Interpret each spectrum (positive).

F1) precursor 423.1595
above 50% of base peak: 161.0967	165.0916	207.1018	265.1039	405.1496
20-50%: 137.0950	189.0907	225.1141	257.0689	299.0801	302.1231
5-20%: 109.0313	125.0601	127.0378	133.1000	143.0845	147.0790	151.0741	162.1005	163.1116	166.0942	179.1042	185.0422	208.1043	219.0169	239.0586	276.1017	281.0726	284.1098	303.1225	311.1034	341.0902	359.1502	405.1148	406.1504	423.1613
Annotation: Likely formula C20H26N2O6S ([M+H]+, ion C20H27N2O6S+). A better scan would help confirm this. Estimated probability 0.81. It comes off at 3.5 min.
Peaks: 109.0313 C3H9O2S+; 125.0601 C7H9O2+; 161.0967 C11H13O+; 163.1116 C11H15O+; 165.0916 C10H13O2+; 185.0422 C12H9S+; 189.0907 C12H13O2+; 207.1018 C12H15O3+; 225.1141 C15H15NO+•; 239.0586 C8H15O6S+; 257.0689 C14H11NO4+•; 265.1039 C18H17S+; 276.1017 C18H14NO2+; 281.0726 C13H15NO4S+•; 284.1098 C17H18NOS+; 303.1225 C17H19O5+; 311.1034 C17H15N2O4+; 359.1502 C20H23O6+; 405.1496 C20H25N2O5S+; 423.1613 C20H27N2O6S+ (precursor)

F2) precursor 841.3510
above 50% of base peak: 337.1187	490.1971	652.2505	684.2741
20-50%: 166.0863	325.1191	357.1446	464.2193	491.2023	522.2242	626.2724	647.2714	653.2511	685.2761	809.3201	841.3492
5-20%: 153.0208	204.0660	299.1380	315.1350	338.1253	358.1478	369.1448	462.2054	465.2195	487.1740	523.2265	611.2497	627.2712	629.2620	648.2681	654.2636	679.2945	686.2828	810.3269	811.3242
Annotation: [M+H]+ of C41H52N4O15; a weak lead is COC(=O)C1C(=O)c2c([nH]c(Cc3[nH]c(C=O)c(C)c3CCOC3OC(CO)C(O)C(O)C3O)c2C)C1c1[nH]c(CC2NC(=O)C(C(O)CO)=C2C)c(C)c1CCC(=O)O or something close to it. Estimated probability 0.69. It comes off at 4.1 min.
Peaks: 166.0863 C9H12NO2+; 204.0660 C11H10NO3+; 315.1350 C17H19N2O4+; 325.1191 C18H17N2O4+; 337.1187 C19H17N2O4+; 338.1253 C19H18N2O4+•; 357.1446 C19H21N2O5+; 369.1448 C20H21N2O5+; 464.2193 C26H30N3O5+; 490.1971 C27H28N3O6+; 522.2242 C28H32N3O7+; 611.2497 C33H39O11+; 626.2724 C32H40N3O10+; 648.2681 C35H40N2O10+•; 652.2505 C33H38N3O11+; 679.2945 C34H47O14+; 686.2828 C35H44NO13+; 841.3492 C41H53N4O15+ (precursor)
Candidates for C41H52N4O15 [M+H]+, with the chance of each: COC(=O)C1C(=O)c2c([nH]c(Cc3[nH]c(C=O)c(C)c3CCOC3OC(CO)C(O)C(O)C3O)c2C)C1c1[nH]c(CC2NC(=O)C(C(O)CO)=C2C)c(C)c1CCC(=O)O 0.69; none of these 0.31

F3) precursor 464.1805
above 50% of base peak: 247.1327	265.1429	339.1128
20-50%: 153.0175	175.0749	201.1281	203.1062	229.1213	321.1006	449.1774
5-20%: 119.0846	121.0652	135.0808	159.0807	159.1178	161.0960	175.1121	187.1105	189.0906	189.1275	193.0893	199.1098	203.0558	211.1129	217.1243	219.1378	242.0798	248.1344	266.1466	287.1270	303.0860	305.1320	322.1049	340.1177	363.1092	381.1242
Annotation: By mass alone: 135.0808 C9H11O+, 121.0652 C8H9O+. It comes off at 1.9 min.

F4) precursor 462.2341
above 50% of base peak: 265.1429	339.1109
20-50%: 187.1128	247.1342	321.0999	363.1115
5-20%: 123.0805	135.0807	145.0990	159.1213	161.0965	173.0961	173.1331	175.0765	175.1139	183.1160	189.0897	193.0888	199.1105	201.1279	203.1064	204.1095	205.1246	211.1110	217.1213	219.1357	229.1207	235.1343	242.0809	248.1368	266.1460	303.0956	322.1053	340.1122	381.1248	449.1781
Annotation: Tentative composition C21H36NO10+. Another ion of the same compound would help confirm this. It comes off at 2.0 min.

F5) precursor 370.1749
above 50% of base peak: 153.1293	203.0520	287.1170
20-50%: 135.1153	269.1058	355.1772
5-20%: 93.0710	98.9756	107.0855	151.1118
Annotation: By mass alone: 151.1118 C10H15O+, 107.0855 C8H11+. It comes off at 2.9 min.

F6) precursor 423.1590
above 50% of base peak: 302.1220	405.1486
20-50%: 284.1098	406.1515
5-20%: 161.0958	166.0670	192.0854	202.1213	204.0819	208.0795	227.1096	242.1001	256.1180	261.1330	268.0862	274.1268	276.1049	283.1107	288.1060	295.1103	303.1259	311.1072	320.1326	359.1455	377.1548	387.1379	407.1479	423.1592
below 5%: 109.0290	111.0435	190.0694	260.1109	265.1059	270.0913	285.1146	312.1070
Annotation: Likely formula C20H26N2O6S ([M+H]+, ion C20H27N2O6S+). Estimated probability 0.88. It comes off at 3.5 min.
Peaks: 109.0290 C6H5O2+; 111.0435 C6H7O2+; 161.0958 C11H13O+; 190.0694 C11H12NS+; 208.0795 C11H14NOS+; 227.1096 C12H19O2S+; 242.1001 C15H16NS+; 256.1180 C12H18NO5+; 260.1109 C15H18NOS+; 261.1330 C12H21O6+; 268.0862 C9H18NO6S+; 270.0913 C19H12NO+; 274.1268 C16H20NOS+; 276.1049 C15H18NO2S+; 283.1107 C13H19N2O3S+; 284.1098 C17H18NOS+; 288.1060 C16H18NO2S+; 295.1103 C14H19N2O3S+; 302.1220 C17H20NO2S+; 311.1072 C14H19N2O4S+; 320.1326 C17H22NO3S+; 387.1379 C20H23N2O4S+; 405.1486 C20H25N2O5S+; 423.1592 C20H27N2O6S+ (precursor)

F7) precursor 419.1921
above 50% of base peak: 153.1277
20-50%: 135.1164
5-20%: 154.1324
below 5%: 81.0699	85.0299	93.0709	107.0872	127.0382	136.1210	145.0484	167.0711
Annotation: Tentative composition C19H31O10+. Estimated probability 0.75. It comes off at 4.3 min.
Peaks: 81.0699 C6H9+; 93.0709 C7H9+; 135.1164 C10H15+; 153.1277 C10H17O+

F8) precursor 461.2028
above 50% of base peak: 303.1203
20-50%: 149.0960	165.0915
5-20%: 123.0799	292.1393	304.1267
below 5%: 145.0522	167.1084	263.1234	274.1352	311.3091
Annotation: By mass alone: 165.0915 C10H13O2+, 149.0960 C10H13O+. It comes off at 3.2 min.

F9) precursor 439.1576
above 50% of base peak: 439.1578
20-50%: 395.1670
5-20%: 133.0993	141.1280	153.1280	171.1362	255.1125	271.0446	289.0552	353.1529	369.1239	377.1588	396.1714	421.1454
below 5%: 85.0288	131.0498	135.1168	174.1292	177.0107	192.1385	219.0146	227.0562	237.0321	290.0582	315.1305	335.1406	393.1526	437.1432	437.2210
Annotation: Tentative composition C19H28NaO10+. Estimated probability 0.80. It comes off at 3.6 min.
Peaks: 85.0288 C4H5O2+; 131.0498 C9H7O+; 135.1168 C10H15+; 141.1280 C9H17O+; 153.1280 C10H17O+; 219.0146 C7H7O8+; 271.0446 C11H11O8+; 289.0552 C11H13O9+; 377.1588 C18H26NaO7+; 393.1526 C18H26NaO8+; 395.1670 C18H28NaO8+; 439.1578 C19H28NaO10+ (precursor)

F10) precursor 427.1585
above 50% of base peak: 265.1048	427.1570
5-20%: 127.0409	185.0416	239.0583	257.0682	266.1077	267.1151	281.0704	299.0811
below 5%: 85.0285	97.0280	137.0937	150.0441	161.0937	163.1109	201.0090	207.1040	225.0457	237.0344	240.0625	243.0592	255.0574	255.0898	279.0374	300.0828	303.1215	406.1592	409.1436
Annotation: Likely formula C18H28O10 ([M+Na]+, ion C18H28NaO10+). Estimated probability 0.74. It comes off at 3.5 min.
Peaks: 161.0937 C9H14NaO+; 185.0416 C6H10NaO5+; 265.1048 C12H18NaO5+; 427.1570 C18H28NaO10+ (precursor)

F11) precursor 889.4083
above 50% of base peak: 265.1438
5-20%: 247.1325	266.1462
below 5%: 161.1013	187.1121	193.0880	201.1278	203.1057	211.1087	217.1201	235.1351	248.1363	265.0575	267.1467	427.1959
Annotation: Tentative composition C42H65O20+. Estimated probability 0.68. It comes off at 2.1 min.
Peaks: 247.1325 C15H19O3+; 265.1438 C15H21O4+

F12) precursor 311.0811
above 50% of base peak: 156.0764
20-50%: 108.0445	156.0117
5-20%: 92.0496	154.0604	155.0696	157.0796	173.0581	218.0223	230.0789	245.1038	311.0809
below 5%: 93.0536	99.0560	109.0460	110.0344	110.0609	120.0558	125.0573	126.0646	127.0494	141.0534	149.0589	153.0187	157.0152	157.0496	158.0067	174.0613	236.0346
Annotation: [M+H]+ of C12H14N4O4S, probably Sulfadimethoxine, COc1cc(NS(=O)(=O)c2ccc(N)cc2)nc(OC)n1. Estimated probability 0.79. It comes off at 4.4 min.
Peaks: 92.0496 C6H6N+ (*c1ccc(N)cc1); 108.0445 C6H6NO+; 154.0604 C6H8N3O2+ (*Nc1cc(OC)nc(OC)n1); 155.0696 C8H11O3+; 156.0117 C6H6NO2S+ (*S(=O)(=O)c1ccc(N)cc1); 156.0764 C6H10N3O2+ (*Nc1cc(OC)nc(OC)n1); 218.0223 C6H8N3O4S+ (*S(=O)(=O)Nc1cc(OC)nc(OC)n1); 245.1038 C12H13N4O2+; 311.0809 C12H15N4O4S+ (precursor)
Candidates for C12H14N4O4S [M+H]+, with the chance of each: Sulfadimethoxine, COc1cc(NS(=O)(=O)c2ccc(N)cc2)nc(OC)n1 0.79; sulphamoprine, COc1cc(OC)nc(NS(=O)(=O)c2ccc(N)cc2)n1 0.09; Sulfadoxine, COc1ncnc(NS(=O)(=O)c2ccc(N)cc2)c1OC 0.05; none of these 0.07

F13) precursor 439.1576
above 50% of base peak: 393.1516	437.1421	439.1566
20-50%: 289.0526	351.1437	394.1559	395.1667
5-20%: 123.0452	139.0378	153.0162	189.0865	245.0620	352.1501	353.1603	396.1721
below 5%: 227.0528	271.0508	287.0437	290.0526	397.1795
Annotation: Likely formula C19H28O10 ([M+Na]+, ion C19H28NaO10+). A better scan would help confirm this. Estimated probability 0.90. It comes off at 3.8 min.
Peaks: 153.0162 C5H6NaO4+; 227.0528 C8H12NaO6+; 289.0526 C9H14NaO9+; 351.1437 C18H23O7+; 353.1603 C18H25O7+; 393.1516 C18H26NaO8+; 395.1667 C18H28NaO8+; 439.1566 C19H28NaO10+ (precursor)

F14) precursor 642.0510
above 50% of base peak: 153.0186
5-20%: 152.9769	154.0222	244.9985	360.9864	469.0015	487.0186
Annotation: Formula candidates: C17H27ClN3O17P2+ (score 0.12, explains 100%). It comes off at 4.4 min.

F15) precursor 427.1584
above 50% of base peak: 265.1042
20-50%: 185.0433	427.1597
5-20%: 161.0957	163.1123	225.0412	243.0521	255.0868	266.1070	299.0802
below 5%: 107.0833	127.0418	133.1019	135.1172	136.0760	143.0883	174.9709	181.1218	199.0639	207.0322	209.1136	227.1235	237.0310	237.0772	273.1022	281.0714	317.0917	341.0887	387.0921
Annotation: Likely formula C18H28O10 ([M+Na]+, ion C18H28NaO10+). Estimated probability 0.72. It comes off at 3.4 min.
Peaks: 161.0957 C11H13O+; 163.1123 C11H15O+; 255.0868 C12H15O6+; 265.1042 C12H18NaO5+; 427.1597 C18H28NaO10+ (precursor)

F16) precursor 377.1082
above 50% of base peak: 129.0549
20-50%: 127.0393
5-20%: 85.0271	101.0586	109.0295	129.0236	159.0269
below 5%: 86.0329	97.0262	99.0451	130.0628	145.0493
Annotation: Likely formula C15H20O11 ([M+H]+, ion C15H21O11+). Another ion of the same compound would help confirm this. Estimated probability 0.78. It comes off at 2.6 min.
Peaks: 99.0451 C5H7O2+; 127.0393 C6H7O3+; 129.0549 C6H9O3+; 145.0493 C6H9O4+

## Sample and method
Source given for the study: food metagenome
MS platform: maXis
Material: Mango_raw
Study: Qemistree Food data set with inputs
MassIVE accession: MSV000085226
